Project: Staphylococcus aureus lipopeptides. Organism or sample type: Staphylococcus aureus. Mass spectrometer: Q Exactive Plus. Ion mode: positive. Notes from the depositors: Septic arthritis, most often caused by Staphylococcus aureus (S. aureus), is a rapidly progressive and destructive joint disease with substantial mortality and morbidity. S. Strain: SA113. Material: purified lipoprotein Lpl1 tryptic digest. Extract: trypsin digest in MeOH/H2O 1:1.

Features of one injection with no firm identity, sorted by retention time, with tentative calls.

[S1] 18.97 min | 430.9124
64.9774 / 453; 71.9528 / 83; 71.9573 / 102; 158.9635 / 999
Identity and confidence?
Reads as inorganic or metal-containing ion. Confidence 0.65.

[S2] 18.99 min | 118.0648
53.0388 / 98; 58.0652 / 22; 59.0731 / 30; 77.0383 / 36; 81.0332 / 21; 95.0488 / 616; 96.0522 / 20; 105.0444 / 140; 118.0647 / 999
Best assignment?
Best ion formula, uncertain: C8H8N+.

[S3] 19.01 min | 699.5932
55.0180 / 118 "C3H3O+"; 57.0700 / 346 "C4H9+"; 69.0697 / 66 "C5H9+"; 71.0853 / 396 "C5H11+"; 73.0282 / 183 "C3H5O2+"; 77.0053 / 62 "C2H5OS+"; 83.0852 / 75 "C6H11+"; 85.1009 / 279 "C6H13+"; 86.1042 / 35; 89.0052 / 123 "C3H5OS+"; 97.1009 / 94 "C7H13+"; 99.1164 / 44 "C7H15+"; 105.0001 / 999 "C3H5O2S+"; 106.0039 / 48; 111.1165 / 48 "C8H15+"; 115.0208 / 67 "C5H7OS+"; 123.0106 / 47 "C3H7O3S+"; 143.0157 / 239 "C6H7O2S+"
Identity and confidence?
Best ion formula, uncertain: C42H83O5S+. A better scan would help confirm this. Confidence 0.70.
Candidates for C42H82O5S [M+H]+, with the chance of each: octadecyl 3-(3-octadecoxy-3-oxopropyl)sulfinylpropanoate, CCCCCCCCCCCCCCCCCCOC(=O)CCS(=O)CCC(=O)OCCCCCCCCCCCCCCCCCC, p=17%; other, p=83%

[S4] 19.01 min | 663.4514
55.0289 / 52; 57.0700 / 145 "C4H9+"; 60.0808 / 56; 87.0438 / 98; 89.0594 / 246; 121.0644 / 40 "C8H9O+"; 133.0855 / 156; 165.0903 / 42; 233.1890 / 92 "C16H25O+"; 277.2154 / 106; 383.1404 / 48 "C22H24O4P+"; 439.2020 / 345 "C26H32O4P+"; 440.2083 / 39; 495.2642 / 999 "C30H40O4P+ loss of C12H24"; 496.2680 / 143; 551.3268 / 207 "C34H48O4P+ loss of C8H16"; 552.3271 / 31
What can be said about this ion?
Likely Tris(2,4-di-tert-butylphenyl)phosphate, CC(C)(C)c1ccc(OP(=O)(Oc2ccc(C(C)(C)C)cc2C(C)(C)C)Oc2ccc(C(C)(C)C)cc2C(C)(C)C)c(C(C)(C)C)c1 or a close isomer (C42H63O4P, [M+H]+). Confidence 0.73.
Candidates for C42H63O4P [M+H]+, with the chance of each: Tris(2,4-di-tert-butylphenyl)phosphate, CC(C)(C)c1ccc(OP(=O)(Oc2ccc(C(C)(C)C)cc2C(C)(C)C)Oc2ccc(C(C)(C)C)cc2C(C)(C)C)c(C(C)(C)C)c1, p=50%; tris(3,5-ditert-butylphenyl) phosphate, CC(C)(C)c1cc(OP(=O)(Oc2cc(C(C)(C)C)cc(C(C)(C)C)c2)Oc2cc(C(C)(C)C)cc(C(C)(C)C)c2)cc(C(C)(C)C)c1, p=10%; tris(2,5-ditert-butylphenyl) phosphate, CC(C)(C)c1ccc(C(C)(C)C)c(OP(=O)(Oc2cc(C(C)(C)C)ccc2C(C)(C)C)Oc2cc(C(C)(C)C)ccc2C(C)(C)C)c1, p=8%; tris(3,4-ditert-butylphenyl) phosphate, CC(C)(C)c1ccc(OP(=O)(Oc2ccc(C(C)(C)C)c(C(C)(C)C)c2)Oc2ccc(C(C)(C)C)c(C(C)(C)C)c2)cc1C(C)(C)C, p=5%; tris(2,3-ditert-butylphenyl) phosphate, CC(C)(C)c1cccc(OP(=O)(Oc2cccc(C(C)(C)C)c2C(C)(C)C)Oc2cccc(C(C)(C)C)c2C(C)(C)C)c1C(C)(C)C, p=3%; other, p=24%

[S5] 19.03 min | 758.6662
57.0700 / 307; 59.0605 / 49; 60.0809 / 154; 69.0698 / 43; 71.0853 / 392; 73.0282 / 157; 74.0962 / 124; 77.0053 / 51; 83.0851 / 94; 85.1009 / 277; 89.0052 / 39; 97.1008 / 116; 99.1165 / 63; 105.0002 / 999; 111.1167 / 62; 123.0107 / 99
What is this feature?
Formula candidates: C45H92NO5S+ (93% of fragment height). Small ions: 111.1167 C8H15+, 99.1165 C7H15+, 97.1008 C7H13+, 85.1009 C6H13+, 83.0851 C6H11+, 74.0962 C4H12N+, 73.0282 C3H5O2+, 71.0853 C5H11+, 60.0809 C3H10N+, 57.0700 C4H9+.

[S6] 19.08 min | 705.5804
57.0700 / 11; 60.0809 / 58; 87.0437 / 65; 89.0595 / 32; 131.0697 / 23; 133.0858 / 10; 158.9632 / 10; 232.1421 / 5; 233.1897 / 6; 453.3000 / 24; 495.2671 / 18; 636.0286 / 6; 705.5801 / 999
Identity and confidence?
Small ions: 133.0858 C6H13O3+, 131.0697 C6H11O3+, 89.0595 C4H9O2+, 87.0437 C4H7O2+, 60.0809 C3H10N+, 57.0700 C4H9+.

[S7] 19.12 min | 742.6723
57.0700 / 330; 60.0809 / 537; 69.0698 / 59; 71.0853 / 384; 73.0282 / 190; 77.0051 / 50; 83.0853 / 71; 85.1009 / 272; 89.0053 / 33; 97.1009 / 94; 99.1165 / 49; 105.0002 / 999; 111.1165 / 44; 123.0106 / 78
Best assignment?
Small ions: 97.1009 C7H13+, 85.1009 C6H13+, 83.0853 C6H11+, 73.0282 C3H5O2+, 71.0853 C5H11+, 69.0698 C5H9+, 60.0809 C3H10N+, 57.0700 C4H9+.

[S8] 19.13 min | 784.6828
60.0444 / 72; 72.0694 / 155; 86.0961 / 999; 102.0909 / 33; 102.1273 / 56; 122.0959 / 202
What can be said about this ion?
Small ions: 122.0959 C8H12N+, 102.1273 C6H16N+, 86.0961 C5H12N+, 60.0444 C2H6NO+.

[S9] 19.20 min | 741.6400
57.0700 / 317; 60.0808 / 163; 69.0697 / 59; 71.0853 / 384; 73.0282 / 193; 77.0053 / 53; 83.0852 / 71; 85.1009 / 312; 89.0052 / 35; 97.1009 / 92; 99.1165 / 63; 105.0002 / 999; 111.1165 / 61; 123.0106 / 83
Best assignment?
Small ions: 111.1165 C8H15+, 99.1165 C7H15+, 97.1009 C7H13+, 85.1009 C6H13+, 83.0852 C6H11+, 73.0282 C3H5O2+, 71.0853 C5H11+, 69.0697 C5H9+, 60.0808 C3H10N+, 57.0700 C4H9+.

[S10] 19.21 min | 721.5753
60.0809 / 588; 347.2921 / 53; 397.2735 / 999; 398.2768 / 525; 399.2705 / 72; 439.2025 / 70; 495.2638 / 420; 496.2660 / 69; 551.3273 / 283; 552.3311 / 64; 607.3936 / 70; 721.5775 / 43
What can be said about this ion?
Best ion formula, uncertain: C42H82NaO5S+. Another ion of the same compound would help confirm this. Some main peaks are unassigned, so the spectrum may be mixed.

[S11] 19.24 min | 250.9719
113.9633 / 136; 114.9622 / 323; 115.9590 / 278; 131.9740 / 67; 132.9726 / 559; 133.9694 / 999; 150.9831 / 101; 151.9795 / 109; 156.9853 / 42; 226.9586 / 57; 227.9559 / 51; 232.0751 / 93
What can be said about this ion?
Reads as inorganic or metal-containing ion. Confidence 0.80.

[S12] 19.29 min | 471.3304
57.0700 / 477 "C4H9+"; 60.0807 / 32; 87.0438 / 43 "C4H7O2+"; 89.0593 / 999; 93.0696 / 33; 121.0643 / 515 "C8H9O+"; 133.0854 / 389; 147.0803 / 93 "C10H11O+"; 158.9637 / 32; 165.0903 / 330 "C10H13O2+"; 177.1114 / 43; 209.1168 / 100 "C12H17O3+"; 233.1893 / 268 "C16H25O+"; 277.2156 / 261 "C18H29O2+ loss of C8H18O5"
Best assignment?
[M+H]+ of C26H46O7; a weak lead is CC(C)(C)CC(C)(C)c1ccc(OCCOCCOCCOCCOCCOCCO)cc1 or something close to it. Likely class: Benzene and substituted derivatives. Confidence 0.53.
Candidates for C26H46O7 [M+H]+, with the chance of each: CC(C)(C)CC(C)(C)c1ccc(OCCOCCOCCOCCOCCOCCO)cc1, p=45%; other, p=55%

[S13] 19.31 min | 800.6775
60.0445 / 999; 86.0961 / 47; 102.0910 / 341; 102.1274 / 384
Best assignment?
Small ions: 102.1274 C6H16N+, 102.0910 C5H12NO+, 60.0445 C2H6NO+.

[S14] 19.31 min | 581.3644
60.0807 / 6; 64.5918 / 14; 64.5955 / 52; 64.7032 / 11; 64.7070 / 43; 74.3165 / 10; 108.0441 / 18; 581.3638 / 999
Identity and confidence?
Ion formula C30H54NaO9+; adduct and structure open. Another ion of the same compound would help confirm this.

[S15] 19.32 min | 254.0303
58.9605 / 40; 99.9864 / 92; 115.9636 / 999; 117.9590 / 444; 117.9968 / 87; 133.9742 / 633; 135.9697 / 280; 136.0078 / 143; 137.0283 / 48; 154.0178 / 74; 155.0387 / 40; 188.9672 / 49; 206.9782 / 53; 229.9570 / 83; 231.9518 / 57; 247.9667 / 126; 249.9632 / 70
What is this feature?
Reads as inorganic or metal-containing ion. Confidence 0.80.

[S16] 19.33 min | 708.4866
57.0700 / 367 "C4H9+ from *C(C)(C)C"; 87.0438 / 198 "C4H7O2+"; 89.0594 / 999 "C4H9O2+ from *CCOCCO"; 121.0644 / 145 "C8H9O+"; 131.0695 / 62 "C6H11O3+"; 133.0855 / 589 "C6H13O3+ from *CCOCCOCCO"; 147.0802 / 108 "C10H11O+"; 149.0955 / 55 "C10H13O+"; 165.0907 / 132 "C10H13O2+"; 177.1120 / 98 "C8H17O4+ from *CCOCCOCCOCCO"; 209.1169 / 40 "C12H17O3+"; 233.1892 / 282 "C16H25O+ from *CCOc1ccc(C(C)(C)CC(C)(C)C)cc1"; 277.2153 / 311 "C18H29O2+ from *CCOCCOc1ccc(C(C)(C)CC(C)(C)C)cc1"; 278.2197 / 32; 495.2625 / 54
Best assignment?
[M+NH4]+ of C36H66O12, probably Octoxynol-11, CC(C)(C)CC(C)(C)c1ccc(OCCOCCOCCOCCOCCOCCOCCOCCOCCOCCOCCO)cc1. Likely class: Benzene and substituted derivatives. Confidence 0.76.
Candidates for C36H66O12 [M+NH4]+, with the chance of each: Octoxynol-11, CC(C)(C)CC(C)(C)c1ccc(OCCOCCOCCOCCOCCOCCOCCOCCOCCOCCOCCO)cc1, p=76%; CCCCCCCCc1ccc(OCCOCCOCCOCCOCCOCCOCCOCCOCCOCCOCCO)cc1, p=3%; other, p=21%
